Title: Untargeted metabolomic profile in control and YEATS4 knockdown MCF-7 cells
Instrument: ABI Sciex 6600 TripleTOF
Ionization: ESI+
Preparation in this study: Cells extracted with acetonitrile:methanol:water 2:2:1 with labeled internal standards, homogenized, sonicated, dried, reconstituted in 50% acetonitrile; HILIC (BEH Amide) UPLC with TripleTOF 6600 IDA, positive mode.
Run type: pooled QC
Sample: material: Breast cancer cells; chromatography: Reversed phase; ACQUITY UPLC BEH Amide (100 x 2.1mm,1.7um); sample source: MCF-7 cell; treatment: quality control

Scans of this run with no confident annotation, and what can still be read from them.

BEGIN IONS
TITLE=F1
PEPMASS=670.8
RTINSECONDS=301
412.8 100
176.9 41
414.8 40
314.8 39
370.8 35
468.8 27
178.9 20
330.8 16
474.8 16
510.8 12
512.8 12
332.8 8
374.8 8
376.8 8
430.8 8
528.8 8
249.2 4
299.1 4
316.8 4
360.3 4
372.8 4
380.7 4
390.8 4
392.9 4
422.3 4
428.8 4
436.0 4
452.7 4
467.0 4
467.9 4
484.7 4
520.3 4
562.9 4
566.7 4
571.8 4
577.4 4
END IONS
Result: Likely inorganic or metal-containing ion. This scan alone may not settle the call.

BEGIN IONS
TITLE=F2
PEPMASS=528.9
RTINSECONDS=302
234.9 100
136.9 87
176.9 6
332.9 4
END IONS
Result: Likely inorganic or metal-containing ion.

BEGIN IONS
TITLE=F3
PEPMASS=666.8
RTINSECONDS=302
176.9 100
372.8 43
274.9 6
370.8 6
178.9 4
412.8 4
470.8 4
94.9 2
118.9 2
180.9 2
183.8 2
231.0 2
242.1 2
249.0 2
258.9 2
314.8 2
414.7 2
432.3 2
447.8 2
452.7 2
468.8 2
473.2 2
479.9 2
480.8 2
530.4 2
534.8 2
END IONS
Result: Likely inorganic or metal-containing ion. This scan alone may not settle the call.

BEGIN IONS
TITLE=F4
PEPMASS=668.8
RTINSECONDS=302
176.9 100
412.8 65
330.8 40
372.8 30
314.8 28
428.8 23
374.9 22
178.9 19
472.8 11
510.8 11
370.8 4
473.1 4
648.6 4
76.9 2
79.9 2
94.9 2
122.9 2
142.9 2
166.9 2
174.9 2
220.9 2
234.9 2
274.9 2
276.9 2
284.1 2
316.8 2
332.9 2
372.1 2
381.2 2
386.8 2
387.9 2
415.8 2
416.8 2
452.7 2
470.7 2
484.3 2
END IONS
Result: Likely inorganic or metal-containing ion.

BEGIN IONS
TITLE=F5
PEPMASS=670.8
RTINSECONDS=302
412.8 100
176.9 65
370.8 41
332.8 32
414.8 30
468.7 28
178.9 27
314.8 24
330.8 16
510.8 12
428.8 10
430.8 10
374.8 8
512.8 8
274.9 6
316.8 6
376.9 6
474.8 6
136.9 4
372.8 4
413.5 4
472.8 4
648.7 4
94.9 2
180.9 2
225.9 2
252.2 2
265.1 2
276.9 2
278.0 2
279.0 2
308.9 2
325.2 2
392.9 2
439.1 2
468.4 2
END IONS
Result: Likely inorganic or metal-containing ion. This scan alone may not settle the call.

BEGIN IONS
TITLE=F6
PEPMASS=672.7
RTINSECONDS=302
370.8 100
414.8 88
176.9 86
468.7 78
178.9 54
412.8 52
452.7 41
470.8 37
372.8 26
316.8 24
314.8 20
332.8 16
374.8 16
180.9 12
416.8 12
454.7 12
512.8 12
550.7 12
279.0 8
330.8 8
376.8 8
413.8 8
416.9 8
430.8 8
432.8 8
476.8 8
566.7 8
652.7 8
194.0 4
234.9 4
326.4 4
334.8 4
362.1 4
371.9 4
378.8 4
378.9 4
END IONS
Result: Likely inorganic or metal-containing ion.

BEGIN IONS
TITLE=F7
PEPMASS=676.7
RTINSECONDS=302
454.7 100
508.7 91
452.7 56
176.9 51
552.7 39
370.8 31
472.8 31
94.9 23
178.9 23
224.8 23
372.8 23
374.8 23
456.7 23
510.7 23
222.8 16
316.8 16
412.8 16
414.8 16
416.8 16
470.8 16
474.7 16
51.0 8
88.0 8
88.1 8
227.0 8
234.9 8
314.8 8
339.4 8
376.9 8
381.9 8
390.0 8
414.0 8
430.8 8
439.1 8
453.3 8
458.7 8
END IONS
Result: Likely inorganic or metal-containing ion. This scan alone may not settle the call.

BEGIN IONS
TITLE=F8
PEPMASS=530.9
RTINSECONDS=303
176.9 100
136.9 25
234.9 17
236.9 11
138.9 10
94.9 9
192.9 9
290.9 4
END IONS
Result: Likely inorganic or metal-containing ion.

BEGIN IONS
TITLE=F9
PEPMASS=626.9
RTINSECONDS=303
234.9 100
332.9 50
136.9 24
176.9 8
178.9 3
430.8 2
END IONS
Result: Likely inorganic or metal-containing ion.

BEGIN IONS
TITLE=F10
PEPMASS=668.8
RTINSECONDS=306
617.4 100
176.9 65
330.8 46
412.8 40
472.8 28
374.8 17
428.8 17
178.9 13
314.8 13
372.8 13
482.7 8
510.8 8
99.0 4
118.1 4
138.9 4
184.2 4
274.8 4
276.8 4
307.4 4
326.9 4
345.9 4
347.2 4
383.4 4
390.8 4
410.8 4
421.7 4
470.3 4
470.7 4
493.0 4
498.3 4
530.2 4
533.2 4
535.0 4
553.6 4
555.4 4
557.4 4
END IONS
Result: Likely inorganic or metal-containing ion. This scan alone may not settle the call.

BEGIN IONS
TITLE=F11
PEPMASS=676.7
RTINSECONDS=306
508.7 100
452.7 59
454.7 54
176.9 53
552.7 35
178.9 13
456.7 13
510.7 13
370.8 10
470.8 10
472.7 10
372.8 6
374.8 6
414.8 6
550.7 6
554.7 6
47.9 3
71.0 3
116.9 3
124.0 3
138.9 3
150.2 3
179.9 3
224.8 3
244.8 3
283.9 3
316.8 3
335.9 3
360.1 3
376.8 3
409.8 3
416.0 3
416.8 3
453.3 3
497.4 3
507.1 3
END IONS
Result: Likely inorganic or metal-containing ion.

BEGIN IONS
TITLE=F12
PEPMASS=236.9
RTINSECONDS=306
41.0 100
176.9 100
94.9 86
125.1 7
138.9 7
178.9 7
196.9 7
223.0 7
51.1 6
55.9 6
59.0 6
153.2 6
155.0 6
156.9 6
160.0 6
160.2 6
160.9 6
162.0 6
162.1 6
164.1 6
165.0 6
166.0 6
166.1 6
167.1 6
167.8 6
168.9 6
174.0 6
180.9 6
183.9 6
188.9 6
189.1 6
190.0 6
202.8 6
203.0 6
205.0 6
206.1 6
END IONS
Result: Likely inorganic or metal-containing ion. This scan alone may not settle the call.

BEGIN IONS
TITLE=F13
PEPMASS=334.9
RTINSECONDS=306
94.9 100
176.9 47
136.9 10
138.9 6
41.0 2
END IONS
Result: Likely inorganic or metal-containing ion.

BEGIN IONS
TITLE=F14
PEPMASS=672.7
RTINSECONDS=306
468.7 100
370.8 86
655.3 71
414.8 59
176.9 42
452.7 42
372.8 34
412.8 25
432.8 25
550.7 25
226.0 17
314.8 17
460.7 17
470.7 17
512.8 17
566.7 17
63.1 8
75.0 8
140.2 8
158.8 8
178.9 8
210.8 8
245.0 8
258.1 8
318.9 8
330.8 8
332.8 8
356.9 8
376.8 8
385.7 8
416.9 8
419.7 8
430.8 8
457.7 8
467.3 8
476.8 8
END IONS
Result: Likely inorganic or metal-containing ion. This scan alone may not settle the call.

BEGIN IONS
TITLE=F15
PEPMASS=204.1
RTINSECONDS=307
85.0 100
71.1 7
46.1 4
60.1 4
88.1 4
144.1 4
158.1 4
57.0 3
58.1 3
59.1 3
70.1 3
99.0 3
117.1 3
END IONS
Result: Tentative composition C8H18N3O3+. This spectrum alone may not be enough to confirm it.
